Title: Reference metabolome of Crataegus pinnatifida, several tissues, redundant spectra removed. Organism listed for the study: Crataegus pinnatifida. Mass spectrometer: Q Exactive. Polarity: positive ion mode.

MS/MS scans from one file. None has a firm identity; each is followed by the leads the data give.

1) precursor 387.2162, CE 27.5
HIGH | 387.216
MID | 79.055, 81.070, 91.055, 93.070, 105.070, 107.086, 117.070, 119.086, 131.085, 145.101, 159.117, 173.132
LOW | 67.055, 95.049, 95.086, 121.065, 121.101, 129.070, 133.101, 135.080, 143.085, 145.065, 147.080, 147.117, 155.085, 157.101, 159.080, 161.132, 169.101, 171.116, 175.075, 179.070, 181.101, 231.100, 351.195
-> Ion C23H31O5+, likely [M+H]+ of C23H30O5; structure open.
Annotated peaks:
  67.055 C5H7+
  79.055 C6H7+
  81.070 C6H9+
  91.055 C7H7+
  93.070 C7H9+
  95.049 C6H7O+
  95.086 C7H11+
  105.070 C8H9+
  107.086 C8H11+
  117.070 C9H9+
  119.086 C9H11+
  121.065 C8H9O+
  121.101 C9H13+
  129.070 C10H9+
  131.085 C10H11+
  133.101 C10H13+
  135.080 C9H11O+
  143.085 C11H11+
  145.065 C10H9O+
  145.101 C11H13+
  147.080 C10H11O+
  147.117 C11H15+
  155.085 C12H11+
  157.101 C12H13+
  159.080 C11H11O+
  159.117 C12H15+
  161.132 C12H17+
  169.101 C13H13+
  171.116 C13H15+
  173.132 C13H17+
  175.075 C11H11O2+
  179.070 C10H11O3+
  181.101 C14H13+
  351.195 C23H27O3+ (loss of 2 H2O)
  387.216 precursor

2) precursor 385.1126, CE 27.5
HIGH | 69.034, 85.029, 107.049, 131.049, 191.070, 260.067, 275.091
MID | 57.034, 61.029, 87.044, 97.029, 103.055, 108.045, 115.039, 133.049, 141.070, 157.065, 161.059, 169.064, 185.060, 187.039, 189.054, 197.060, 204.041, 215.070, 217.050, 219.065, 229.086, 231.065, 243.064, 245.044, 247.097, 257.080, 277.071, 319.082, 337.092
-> Fragments with one fitting formula: 141.070 C11H9+, 131.049 C9H7O+, 115.039 C5H7O3+, 108.045 C6H6NO+, 107.049 C7H7O+, 103.055 C8H7+, 97.029 C5H5O2+, 87.044 C4H7O2+, 85.029 C4H5O2+.

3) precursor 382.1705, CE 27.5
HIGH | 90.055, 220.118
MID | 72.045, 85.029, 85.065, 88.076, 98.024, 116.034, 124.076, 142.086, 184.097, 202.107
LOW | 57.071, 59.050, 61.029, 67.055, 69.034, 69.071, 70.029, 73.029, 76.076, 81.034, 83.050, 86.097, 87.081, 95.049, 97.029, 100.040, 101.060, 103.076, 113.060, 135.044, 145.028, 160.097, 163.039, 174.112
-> Tentatively CC(C)(COC1OC(CO)C(O)C(O)C1O)C(O)C(=O)NCCC(=O)O or a related isomer (C15H27NO10, [M+H]+).
Annotated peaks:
  57.071 C4H9+
  59.050 C3H7O+
  67.055 C5H7+
  69.034 C4H5O+
  69.071 C5H9+
  70.029 C3H4NO+
  72.045 C3H6NO+
  73.029 C3H5O2+
  83.050 C5H7O+
  85.029 C4H5O2+
  85.065 C5H9O+
  88.076 C4H10NO+
  90.055 C3H8NO2+
  95.049 C6H7O+
  97.029 C5H5O2+
  98.024 C4H4NO2+
  103.076 C5H11O2+
  116.034 C4H6NO3+
  124.076 C7H10NO+
  142.086 C7H12NO2+
  163.039 C9H7O3+
  184.097 C9H14NO3+
  202.107 C9H16NO4+
  220.118 C9H18NO5+
Candidates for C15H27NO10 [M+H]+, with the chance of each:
  CC(C)(COC1OC(CO)C(O)C(O)C1O)C(O)C(=O)NCCC(=O)O, p=0.22
  none of these, p=0.78

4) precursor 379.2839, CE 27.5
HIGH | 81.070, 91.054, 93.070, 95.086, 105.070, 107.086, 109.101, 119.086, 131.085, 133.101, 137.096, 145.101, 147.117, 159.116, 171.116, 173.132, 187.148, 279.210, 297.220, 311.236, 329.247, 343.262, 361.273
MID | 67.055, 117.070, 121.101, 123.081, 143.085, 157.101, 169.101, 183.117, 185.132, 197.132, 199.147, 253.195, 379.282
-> Ion C23H39O4+, likely [M+H]+ of C23H38O4; structure open.
Annotated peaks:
  67.055 C5H7+
  81.070 C6H9+
  91.054 C7H7+
  93.070 C7H9+
  95.086 C7H11+
  105.070 C8H9+
  107.086 C8H11+
  109.101 C8H13+
  117.070 C9H9+
  119.086 C9H11+
  121.101 C9H13+
  123.081 C8H11O+
  131.085 C10H11+
  133.101 C10H13+
  137.096 C9H13O+
  143.085 C11H11+
  145.101 C11H13+
  147.117 C11H15+
  157.101 C12H13+
  159.116 C12H15+
  169.101 C13H13+
  171.116 C13H15+
  173.132 C13H17+
  183.117 C14H15+
  185.132 C14H17+
  187.148 C14H19+
  197.132 C15H17+
  311.236 C22H31O+ (loss of CH8O3)
  329.247 C22H33O2+ (loss of CH6O2)
  343.262 C23H35O2+ (loss of 2 H2O)
  361.273 C23H37O3+ (loss of H2O)
  379.282 precursor
Candidates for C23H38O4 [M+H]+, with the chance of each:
  COCC1(O)CCC2(C)C(CCC3C4CCC(C(C)=O)C4(C)CC(O)C32)C1, p=0.15
  COCC1(O)CCC2(C)C(CCC3C2CCC2(C)C3CCC2(O)C(C)=O)C1, p=0.10
  COC1(OC)CCC2(C)C(CCC3C2CCC2(C)C3CCC2(O)C(C)=O)C1 (in silico), p=0.05
  none of these, p=0.70

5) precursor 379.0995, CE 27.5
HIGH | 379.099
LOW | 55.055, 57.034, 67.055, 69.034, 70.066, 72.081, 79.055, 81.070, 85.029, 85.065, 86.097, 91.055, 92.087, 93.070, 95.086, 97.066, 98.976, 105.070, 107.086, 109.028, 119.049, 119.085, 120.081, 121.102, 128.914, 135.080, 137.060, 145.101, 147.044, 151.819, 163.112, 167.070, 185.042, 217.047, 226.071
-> Losses from the precursor: C6H10O5 to 217.047. Fragments with one fitting formula: 163.112 C11H15O+, 145.101 C11H13+, 135.080 C9H11O+, 121.102 C9H13+, 120.081 C8H10N+, 119.085 C9H11+, 109.028 C6H5O2+, 107.086 C8H11+, 105.070 C8H9+, 95.086 C7H11+, 93.070 C7H9+, 91.055 C7H7+, 86.097 C5H12N+, 85.065 C5H9O+, 85.029 C4H5O2+, 81.070 C6H9+, 79.055 C6H7+, 72.081 C4H10N+, 70.066 C4H8N+, 69.034 C4H5O+.

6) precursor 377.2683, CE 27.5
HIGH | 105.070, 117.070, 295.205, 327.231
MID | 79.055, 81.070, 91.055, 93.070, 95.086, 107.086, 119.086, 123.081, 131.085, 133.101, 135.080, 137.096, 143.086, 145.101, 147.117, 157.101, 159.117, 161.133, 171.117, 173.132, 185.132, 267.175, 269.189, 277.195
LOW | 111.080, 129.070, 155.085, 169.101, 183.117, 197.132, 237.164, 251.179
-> Ion C23H37O4+, likely [M+H]+ of C23H36O4; structure open.
Annotated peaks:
  79.055 C6H7+
  81.070 C6H9+
  91.055 C7H7+
  93.070 C7H9+
  95.086 C7H11+
  105.070 C8H9+
  107.086 C8H11+
  111.080 C7H11O+
  117.070 C9H9+
  119.086 C9H11+
  123.081 C8H11O+
  129.070 C10H9+
  131.085 C10H11+
  133.101 C10H13+
  135.080 C9H11O+
  137.096 C9H13O+
  143.086 C11H11+
  145.101 C11H13+
  147.117 C11H15+
  155.085 C12H11+
  157.101 C12H13+
  159.117 C12H15+
  161.133 C12H17+
  169.101 C13H13+
  171.117 C13H15+
  173.132 C13H17+
  183.117 C14H15+
  185.132 C14H17+
  197.132 C15H17+
  277.195 C21H25+
  295.205 C21H27O+ (loss of C2H10O3)
  327.231 C22H31O2+ (loss of CH6O2)
Candidates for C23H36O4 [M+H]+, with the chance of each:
  COC1=CC2=CCC3C(CCC4(C)C3CCC4(O)C(CO)OC)C2(C)CC1, p=0.08
  COC1(OC)CCC2(C)C(CCC3C4CC=C(C(C)=O)C4(C)CC(O)C32)C1, p=0.07
  none of these, p=0.85

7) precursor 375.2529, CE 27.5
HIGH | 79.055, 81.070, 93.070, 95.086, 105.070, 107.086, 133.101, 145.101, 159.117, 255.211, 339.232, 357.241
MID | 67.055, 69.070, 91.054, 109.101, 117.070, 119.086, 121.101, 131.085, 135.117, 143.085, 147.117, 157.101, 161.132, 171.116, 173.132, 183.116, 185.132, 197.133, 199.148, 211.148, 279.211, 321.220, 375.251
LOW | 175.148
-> Tentatively Digitoxigenin, CC12CCC(O)CC1CCC1C2CCC2(C)C(C3=CC(=O)OC3)CCC12O or a related isomer (C23H34O4, [M+H]+).
Annotated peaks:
  67.055 C5H7+
  69.070 C5H9+
  79.055 C6H7+
  81.070 C6H9+
  91.054 C7H7+
  93.070 C7H9+
  95.086 C7H11+
  105.070 C8H9+
  107.086 C8H11+
  109.101 C8H13+
  117.070 C9H9+
  119.086 C9H11+
  121.101 C9H13+
  131.085 C10H11+
  133.101 C10H13+
  135.117 C10H15+
  143.085 C11H11+
  145.101 C11H13+
  147.117 C11H15+
  157.101 C12H13+
  159.117 C12H15+
  161.132 C12H17+
  171.116 C13H15+
  173.132 C13H17+
  175.148 C13H19+
  183.116 C14H15+
  185.132 C14H17+
  197.133 C15H17+
  199.148 C15H19+
  211.148 C16H19+
  255.211 C19H27+
  279.211 C21H27+ (loss of C2H8O4)
  339.232 C23H31O2+ (loss of 2 H2O)
  375.251 precursor
Candidates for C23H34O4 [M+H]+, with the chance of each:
  Digitoxigenin, CC12CCC(O)CC1CCC1C2CCC2(C)C(C3=CC(=O)OC3)CCC12O, p=0.18
  CC12CCC(O)CC1CCC1C2CCC2(C)C1CCC2(O)C1=CC(=O)OC1, p=0.04
  none of these, p=0.78

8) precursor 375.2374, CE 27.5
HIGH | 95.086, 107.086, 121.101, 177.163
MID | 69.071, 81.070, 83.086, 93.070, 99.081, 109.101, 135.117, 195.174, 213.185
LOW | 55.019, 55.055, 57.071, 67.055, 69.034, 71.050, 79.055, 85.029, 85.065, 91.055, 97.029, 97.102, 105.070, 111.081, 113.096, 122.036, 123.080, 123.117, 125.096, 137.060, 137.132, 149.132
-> Tentatively Tsangane L 3-glucoside, CC1=C(CCC(C)O)C(C)(C)CC(OC2OC(CO)C(O)C(O)C2O)C1 or a related isomer (C19H34O7, [M+H]+).
Annotated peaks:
  55.055 C4H7+
  69.034 C4H5O+
  69.071 C5H9+
  79.055 C6H7+
  81.070 C6H9+
  83.086 C6H11+
  85.029 C4H5O2+
  93.070 C7H9+
  95.086 C7H11+
  97.102 C7H13+
  99.081 C6H11O+
  105.070 C8H9+
  107.086 C8H11+
  109.101 C8H13+
  111.081 C7H11O+
  121.101 C9H13+
  125.096 C8H13O+
  135.117 C10H15+
  137.060 C8H9O2+
  137.132 C10H17+
  149.132 C11H17+
  177.163 C13H21+
  195.174 C13H23O+
  213.185 C13H25O2+
Candidates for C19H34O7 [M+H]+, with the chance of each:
  Tsangane L 3-glucoside, CC1=C(CCC(C)O)C(C)(C)CC(OC2OC(CO)C(O)C(O)C2O)C1, p=0.32
  CC1=C(CCC(C)OC2OC(CO)C(O)C(O)C2O)C(C)(C)CC(O)C1, p=0.12
  none of these, p=0.56

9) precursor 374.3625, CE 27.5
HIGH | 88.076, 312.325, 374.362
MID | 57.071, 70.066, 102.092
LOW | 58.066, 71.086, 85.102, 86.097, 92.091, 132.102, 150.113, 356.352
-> Tentatively 2-[hexadecyl-[2-(2-hydroxyethoxy)ethyl]amino]ethanol, CCCCCCCCCCCCCCCCN(CCO)CCOCCO or a related isomer (C22H47NO3, [M+H]+).
Annotated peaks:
  57.071 C4H9+
  58.066 C3H8N+
  70.066 C4H8N+
  71.086 C5H11+
  88.076 C4H10NO+
  102.092 C5H12NO+
  312.325 C20H42NO+ (loss of C2H6O2)
  356.352 C22H46NO2+ (loss of H2O)
  374.362 precursor
Candidates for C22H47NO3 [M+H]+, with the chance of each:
  2-[hexadecyl-[2-(2-hydroxyethoxy)ethyl]amino]ethanol, CCCCCCCCCCCCCCCCN(CCO)CCOCCO, p=0.61
  none of these, p=0.39

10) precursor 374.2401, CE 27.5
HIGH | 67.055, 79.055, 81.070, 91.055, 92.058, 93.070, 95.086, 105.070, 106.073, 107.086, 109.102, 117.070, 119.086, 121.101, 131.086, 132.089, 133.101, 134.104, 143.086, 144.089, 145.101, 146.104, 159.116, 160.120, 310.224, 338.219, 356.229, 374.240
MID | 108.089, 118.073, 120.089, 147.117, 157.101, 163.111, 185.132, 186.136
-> Losses from the precursor: H2O to 356.229, 2 H2O to 338.219, CH2O2 + H2O to 310.224. Fragments with one fitting formula: 157.101 C12H13+, 147.117 C11H15+, 145.101 C11H13+, 143.086 C11H11+, 133.101 C10H13+, 131.086 C10H11+, 121.101 C9H13+, 119.086 C9H11+, 117.070 C9H9+, 109.102 C8H13+, 107.086 C8H11+, 105.070 C8H9+, 95.086 C7H11+, 93.070 C7H9+, 91.055 C7H7+, 81.070 C6H9+, 79.055 C6H7+.

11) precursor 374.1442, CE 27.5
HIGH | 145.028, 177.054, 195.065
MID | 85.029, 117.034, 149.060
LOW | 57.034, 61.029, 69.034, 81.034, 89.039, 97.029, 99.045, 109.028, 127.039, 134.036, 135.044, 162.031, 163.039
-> Tentatively COc1cc(C=CC(=O)O)ccc1OC1OC(CO)C(O)C(O)C1O or a related isomer (C16H20O9, [M+NH4]+).
Annotated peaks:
  69.034 C4H5O+
  85.029 C4H5O2+
  89.039 C7H5+
  97.029 C5H5O2+
  117.034 C8H5O+
  145.028 C9H5O2+
  149.060 C9H9O2+
  163.039 C9H7O3+
  177.054 C10H9O3+
  195.065 C10H11O4+
Candidates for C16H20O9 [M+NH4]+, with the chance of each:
  COc1cc(C=CC(=O)O)ccc1OC1OC(CO)C(O)C(O)C1O, p=0.61
  Feruloyl Hexoside, COc1cc(C=CC(=O)OC2OC(CO)C(O)C(O)C2O)ccc1O, p=0.12
  none of these, p=0.27

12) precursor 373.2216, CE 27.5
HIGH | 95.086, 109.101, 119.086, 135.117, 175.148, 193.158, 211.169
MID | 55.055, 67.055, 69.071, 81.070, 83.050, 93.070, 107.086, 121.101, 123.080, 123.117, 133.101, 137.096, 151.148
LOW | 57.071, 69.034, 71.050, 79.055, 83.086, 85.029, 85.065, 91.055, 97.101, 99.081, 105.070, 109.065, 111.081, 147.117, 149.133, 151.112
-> Ion C19H33O7+, likely [M+H]+ of C19H32O7; structure open.
Annotated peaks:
  55.055 C4H7+
  67.055 C5H7+
  69.034 C4H5O+
  69.071 C5H9+
  79.055 C6H7+
  81.070 C6H9+
  83.050 C5H7O+
  83.086 C6H11+
  85.029 C4H5O2+
  91.055 C7H7+
  93.070 C7H9+
  95.086 C7H11+
  99.081 C6H11O+
  105.070 C8H9+
  107.086 C8H11+
  109.065 C7H9O+
  109.101 C8H13+
  111.081 C7H11O+
  119.086 C9H11+
  121.101 C9H13+
  123.080 C8H11O+
  123.117 C9H15+
  133.101 C10H13+
  135.117 C10H15+
  137.096 C9H13O+
  147.117 C11H15+
  149.133 C11H17+
  151.112 C10H15O+
  151.148 C11H19+
  175.148 C13H19+
  193.158 C13H21O+
  211.169 C13H23O2+
Candidates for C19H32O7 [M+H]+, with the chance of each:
  CC1=CC(=O)CC(C)(C)C1CCC(C)OC1OC(CO)C(O)C(O)C1O, p=0.12
  none of these, p=0.88

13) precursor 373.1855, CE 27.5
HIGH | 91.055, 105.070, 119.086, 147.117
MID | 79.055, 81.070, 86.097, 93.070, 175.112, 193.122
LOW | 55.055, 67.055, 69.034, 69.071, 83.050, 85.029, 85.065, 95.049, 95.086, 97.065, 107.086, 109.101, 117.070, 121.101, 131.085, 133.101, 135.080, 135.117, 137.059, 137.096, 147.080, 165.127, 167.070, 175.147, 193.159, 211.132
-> Losses from the precursor: C6H12O6 to 193.122. Fragments with one fitting formula: 147.117 C11H15+, 137.096 C9H13O+, 133.101 C10H13+, 121.101 C9H13+, 119.086 C9H11+, 117.070 C9H9+, 109.101 C8H13+, 107.086 C8H11+, 105.070 C8H9+, 97.065 C6H9O+, 95.086 C7H11+, 93.070 C7H9+, 91.055 C7H7+, 86.097 C5H12N+, 81.070 C6H9+, 79.055 C6H7+, 69.034 C4H5O+.

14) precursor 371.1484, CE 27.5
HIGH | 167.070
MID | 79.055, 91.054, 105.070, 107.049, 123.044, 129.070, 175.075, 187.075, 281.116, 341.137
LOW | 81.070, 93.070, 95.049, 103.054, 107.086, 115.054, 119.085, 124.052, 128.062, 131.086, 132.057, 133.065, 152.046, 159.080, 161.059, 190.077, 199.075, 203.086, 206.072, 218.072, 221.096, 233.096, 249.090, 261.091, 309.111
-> Tentatively Simulanol, COc1cc(C2Oc3c(OC)cc(C=CCO)cc3C2CO)cc(OC)c1O or a related isomer (C21H24O7, [M+H-H2O]+).
Annotated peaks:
  79.055 C6H7+
  81.070 C6H9+
  91.054 C7H7+
  93.070 C7H9+
  95.049 C6H7O+
  103.054 C8H7+
  105.070 C8H9+
  107.049 C7H7O+
  107.086 C8H11+
  115.054 C9H7+
  119.085 C9H11+
  123.044 C7H7O2+
  129.070 C10H9+
  131.086 C10H11+
  133.065 C9H9O+
  159.080 C11H11O+
  161.059 C10H9O2+
  167.070 C9H11O3+
  175.075 C11H11O2+
  187.075 C12H11O2+
  199.075 C13H11O2+
  203.086 C16H11+
  221.096 C16H13O+
  233.096 C17H13O+
  249.090 C17H13O2+
  261.091 C18H13O2+
Candidates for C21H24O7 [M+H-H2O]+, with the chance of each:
  Simulanol, COc1cc(C2Oc3c(OC)cc(C=CCO)cc3C2CO)cc(OC)c1O, p=0.38
  none of these, p=0.62

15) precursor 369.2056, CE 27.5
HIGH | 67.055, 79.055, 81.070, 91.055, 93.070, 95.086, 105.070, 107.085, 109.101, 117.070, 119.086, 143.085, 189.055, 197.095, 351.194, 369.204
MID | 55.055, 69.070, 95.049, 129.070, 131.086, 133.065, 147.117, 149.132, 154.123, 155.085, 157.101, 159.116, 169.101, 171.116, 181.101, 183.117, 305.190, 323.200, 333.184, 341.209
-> Losses from the precursor: 2 H2O to 333.184, CH2O2 to 323.200, CH2O2 + H2O to 305.190. Fragments with one fitting formula: 169.101 C13H13+, 159.116 C12H15+, 157.101 C12H13+, 155.085 C12H11+, 154.123 C9H16NO+, 149.132 C11H17+, 147.117 C11H15+, 143.085 C11H11+, 131.086 C10H11+, 129.070 C10H9+, 119.086 C9H11+, 117.070 C9H9+, 109.101 C8H13+, 107.085 C8H11+, 105.070 C8H9+, 95.086 C7H11+, 95.049 C6H7O+, 93.070 C7H9+, 91.055 C7H7+, 81.070 C6H9+, 79.055 C6H7+, 69.070 C5H9+.

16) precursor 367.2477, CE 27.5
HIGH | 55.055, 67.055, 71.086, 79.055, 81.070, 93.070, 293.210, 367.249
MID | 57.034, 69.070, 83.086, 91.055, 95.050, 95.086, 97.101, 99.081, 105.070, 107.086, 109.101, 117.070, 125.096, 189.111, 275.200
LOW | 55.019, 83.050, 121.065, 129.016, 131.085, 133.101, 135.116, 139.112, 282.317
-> Ion formula C21H35O5+; adduct and structure open.
Annotated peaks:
  55.019 C3H3O+
  55.055 C4H7+
  57.034 C3H5O+
  67.055 C5H7+
  69.070 C5H9+
  71.086 C5H11+
  79.055 C6H7+
  81.070 C6H9+
  83.050 C5H7O+
  83.086 C6H11+
  91.055 C7H7+
  93.070 C7H9+
  95.050 C6H7O+
  95.086 C7H11+
  97.101 C7H13+
  99.081 C6H11O+
  105.070 C8H9+
  107.086 C8H11+
  109.101 C8H13+
  117.070 C9H9+
  121.065 C8H9O+
  125.096 C8H13O+
  131.085 C10H11+
  133.101 C10H13+
  135.116 C10H15+
  139.112 C9H15O+
  189.111 C9H17O4+
  275.200 C18H27O2+ (loss of C3H8O3)
  367.249 precursor
